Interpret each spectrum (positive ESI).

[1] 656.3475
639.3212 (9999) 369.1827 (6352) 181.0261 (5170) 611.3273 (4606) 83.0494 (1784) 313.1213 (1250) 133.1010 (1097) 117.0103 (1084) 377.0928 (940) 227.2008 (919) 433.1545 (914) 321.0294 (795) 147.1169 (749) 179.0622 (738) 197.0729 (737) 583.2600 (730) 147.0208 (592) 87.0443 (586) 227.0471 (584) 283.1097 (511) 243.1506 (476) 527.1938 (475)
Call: Candidate ion formulas, none certain: C35H56Cl2NO6+, score 0.08. Mass differences fit NH3 to 639.3212, CH3NO to 611.3273. Low-mass fragments fit 147.1169 C11H15+, 133.1010 C10H13+, 87.0443 C4H7O2+, 83.0494 C5H7O+. tR 10.9 min.

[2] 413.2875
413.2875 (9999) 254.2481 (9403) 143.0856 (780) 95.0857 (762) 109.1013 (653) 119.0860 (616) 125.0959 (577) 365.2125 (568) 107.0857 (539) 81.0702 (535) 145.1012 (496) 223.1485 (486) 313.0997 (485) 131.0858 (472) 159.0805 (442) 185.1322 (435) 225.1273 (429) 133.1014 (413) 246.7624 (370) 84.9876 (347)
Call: Low-mass fragments fit 145.1012 C11H13+, 143.0856 C11H11+, 131.0858 C10H11+, 125.0959 C8H13O+, 119.0860 C9H11+, 109.1013 C8H13+, 107.0857 C8H11+, 95.0857 C7H11+, 81.0702 C6H9+. tR 9.8 min.

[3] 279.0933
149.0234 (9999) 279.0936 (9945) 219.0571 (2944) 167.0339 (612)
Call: Ion formula probably C18H16OP+. This scan alone may not settle the call. Much of the strong signal is not assigned to this ion. tR 11.9 min.

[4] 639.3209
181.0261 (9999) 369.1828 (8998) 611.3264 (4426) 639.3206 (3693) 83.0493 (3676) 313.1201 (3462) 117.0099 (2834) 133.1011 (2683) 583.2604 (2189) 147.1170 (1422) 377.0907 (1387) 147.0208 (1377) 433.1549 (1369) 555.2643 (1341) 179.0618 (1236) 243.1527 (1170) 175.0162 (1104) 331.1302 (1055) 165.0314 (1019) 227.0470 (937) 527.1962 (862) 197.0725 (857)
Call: Mass differences fit CO to 611.3264. Low-mass fragments fit 147.1170 C11H15+, 133.1011 C10H13+, 83.0493 C5H7O+. tR 11.0 min.

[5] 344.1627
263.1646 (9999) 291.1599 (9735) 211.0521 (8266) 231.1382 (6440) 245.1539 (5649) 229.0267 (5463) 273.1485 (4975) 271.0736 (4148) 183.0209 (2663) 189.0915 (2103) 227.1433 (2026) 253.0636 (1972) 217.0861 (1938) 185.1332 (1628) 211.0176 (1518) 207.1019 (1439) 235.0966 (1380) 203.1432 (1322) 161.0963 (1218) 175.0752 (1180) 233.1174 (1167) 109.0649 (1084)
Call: Mass differences fit C2H8NO4P to 203.1432. Low-mass fragments fit 109.0649 C7H9O+. tR 9.2 min.

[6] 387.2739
277.2163 (9999) [C18H29O2+] 331.1309 (9645) 295.2271 (7917) [C18H31O3+ (loss of C3H8O3)] 175.0154 (5330) 95.0856 (5195) [C7H11+] 165.1277 (4664) [C11H17O+] 369.2632 (4032) [C21H37O5+ (loss of H2O)] 387.2711 (3277) [C21H39O6+ precursor] 121.1012 (3115) [C9H13+] 113.0962 (3086) [C7H13O+] 93.0700 (2699) [C7H9+] 81.0701 (2687) [C6H9+] 83.0491 (2479) [C5H7O+] 147.1165 (2292) [C11H15+] 105.0700 (2006) [C8H9+] 107.0856 (1753) [C8H11+] 95.0495 (1741) [C6H7O+] 139.1119 (1736) [C9H15O+] 157.1014 (1710) [C12H13+] 259.2056 (1707) [C18H27O+] 119.0857 (1653) [C9H11+] 351.2523 (1600) [C21H35O4+ (loss of 2 H2O)]
Call: Ion C21H39O6+, likely [M+H]+ of C21H38O6; structure open. Confidence 0.77. tR 9.8 min.

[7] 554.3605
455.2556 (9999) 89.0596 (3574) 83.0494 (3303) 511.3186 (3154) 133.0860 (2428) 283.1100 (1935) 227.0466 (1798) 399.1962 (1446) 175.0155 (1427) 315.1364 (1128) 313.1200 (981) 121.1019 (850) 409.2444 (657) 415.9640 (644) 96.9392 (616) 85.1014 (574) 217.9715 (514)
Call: Candidate ion formulas, none certain: C30H53NO6P+, score 0.72. The first would be C30H52NO6P as [M+H]+. Assuming C30H53NO6P+: assigned ions: 511.3186 C28H48O6P+, 455.2556 C24H40O6P+, 315.1364 C15H24O5P+, 313.1200 C15H22O5P+, 283.1100 C14H20O4P+, 227.0466 C10H12O4P+, 175.0155 C6H8O4P+, 121.1019 C9H13+, 85.1014 C6H13+, 83.0494 C5H7O+. tR 11.5 min.

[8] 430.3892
311.2947 (9999) [C20H39O2+] 430.3892 (2420) [C25H52NO4+ precursor] 90.9767 (1222) 158.9643 (905) 226.9521 (669)
Call: [M]+ of C25H52NO4; a weak lead is bis(2-hydroxyethyl)-methyl-(2-octadecanoyloxyethyl)azanium, CCCCCCCCCCCCCCCCCC(=O)OCC[N+](C)(CCO)CCO or something close to it. Confidence 0.58. tR 12.6 min.
Ranked candidates: bis(2-hydroxyethyl)-methyl-(2-octadecanoyloxyethyl)azanium, CCCCCCCCCCCCCCCCCC(=O)OCC[N+](C)(CCO)CCO as [M]+: 0.58; 2-(2-prop-2-enoxyethoxy)ethyl octadecanoate, C=CCOCCOCCOC(=O)CCCCCCCCCCCCCCCCC as [M+NH4]+: 0.04; 2-[2-[2-(methylamino)ethoxy]ethoxy]ethyl octadecanoate, CCCCCCCCCCCCCCCCCC(=O)OCCOCCOCCNC as [M+H]+: 0.03; other: 0.35

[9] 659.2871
89.0598 (9999) 133.0858 (4336) 85.1014 (1578) [C6H13+] 659.2844 (1409) [C33H50NaO8P2+ precursor] 134.0894 (1216) 177.1124 (1175) 87.0441 (1104) [C4H7O2+] 90.0635 (961) 117.0912 (647) [C6H13O2+] 85.0760 (623) 123.1167 (584) [C9H15+] 279.1009 (561) [C18H15O3+] 650.6454 (517) 491.1698 (503) 114.1277 (481) 161.0953 (464) [C11H13O+] 197.8311 (448) 161.1203 (442) 89.8874 (425)
Call: [M+Na]+ of C33H50O8P2; best candidate, uncertain: CC(C)(C)c1ccc(OP2(=O)OCC3(CO2)COP(=O)(Oc2ccc(C(C)(C)C)cc2C(C)(C)C)OC3)c(C(C)(C)C)c1. This ion alone may not settle the call. Confidence 0.60. tR 11.1 min.

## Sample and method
Source given for the study: environmental samples
MS platform: Q Exactive
This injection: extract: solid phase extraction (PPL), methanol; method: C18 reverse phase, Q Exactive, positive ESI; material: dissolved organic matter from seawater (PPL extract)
Title: Lab ETNP 2017 and 2018
